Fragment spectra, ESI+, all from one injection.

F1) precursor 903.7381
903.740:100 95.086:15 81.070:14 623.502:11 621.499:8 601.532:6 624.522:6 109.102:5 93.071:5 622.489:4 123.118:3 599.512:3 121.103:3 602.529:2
Likely formula C57H100O6 ([M+Na]+, ion C57H100NaO6+). Class: Glycerolipids. A better scan would help confirm this. Confidence 0.91. Elutes at 444 s.
Annotated peaks: 81.070 C6H9+; 93.071 C7H9+; 95.086 C7H11+; 109.102 C8H13+; 601.532 C41H70NaO+; 903.740 C57H100NaO6+ precursor

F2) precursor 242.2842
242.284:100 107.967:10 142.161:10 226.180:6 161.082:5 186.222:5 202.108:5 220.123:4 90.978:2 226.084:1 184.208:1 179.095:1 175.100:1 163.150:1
Ion formula C16H36N+; adduct and structure open. Elutes at 442 s.

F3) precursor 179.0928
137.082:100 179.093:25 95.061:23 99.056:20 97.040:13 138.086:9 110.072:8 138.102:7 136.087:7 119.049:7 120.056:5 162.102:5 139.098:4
Likely formula C8H10N4O ([M+H]+, ion C8H11N4O+). Confidence 0.83. Elutes at 444 s.
Annotated peaks: 95.061 C5H7N2+ (C3H4N2O lost); 97.040 C4H5N2O+ (C4H6N2 lost); 99.056 C4H7N2O+ (C4H4N2 lost); 110.072 C5H8N3+ (C3H3NO lost); 120.056 C6H6N3+ (C2H5NO lost); 136.087 C7H10N3+ (HNCO lost); 137.082 C6H9N4+ (C2H2O lost); 179.093 C8H11N4O+ precursor

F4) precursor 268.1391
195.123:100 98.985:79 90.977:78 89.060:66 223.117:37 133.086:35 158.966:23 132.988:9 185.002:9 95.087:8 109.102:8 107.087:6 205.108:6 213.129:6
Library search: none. No confident formula. Fragments with one fitting formula: 109.102 C8H13+, 107.087 C8H11+, 89.060 C4H9O2+. Often a marker: 89.060 (polyethylene glycol unit); isomers are possible. Elutes at 445 s.

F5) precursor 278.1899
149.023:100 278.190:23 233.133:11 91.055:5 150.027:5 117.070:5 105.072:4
Ion formula C20H24N+; adduct and structure open. Much of the strong signal is not assigned to this ion. Elutes at 446 s.

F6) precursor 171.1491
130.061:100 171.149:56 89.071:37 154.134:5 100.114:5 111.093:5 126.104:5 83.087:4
Ion formula probably C9H19N2O+. Much of the strong signal is not assigned to this ion. Elutes at 441 s.

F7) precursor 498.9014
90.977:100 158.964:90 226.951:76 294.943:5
Reads as salt cluster ion (C7H3O10F6Na6+). Confidence 0.96. Elutes at 445 s.

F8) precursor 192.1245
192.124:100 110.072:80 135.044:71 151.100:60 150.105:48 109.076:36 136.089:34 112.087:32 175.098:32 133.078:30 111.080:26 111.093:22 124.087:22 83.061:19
Ion formula C9H14N5+; adduct and structure open. Another ion of the same compound would help confirm this. Elutes at 446 s.

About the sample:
Listed for the study as a whole: Homo sapiens, environmental samples
Instrument: Orbitrap (Q-Exactive)
Preparation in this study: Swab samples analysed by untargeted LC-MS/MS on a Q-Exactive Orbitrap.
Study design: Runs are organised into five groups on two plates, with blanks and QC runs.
Material: swab
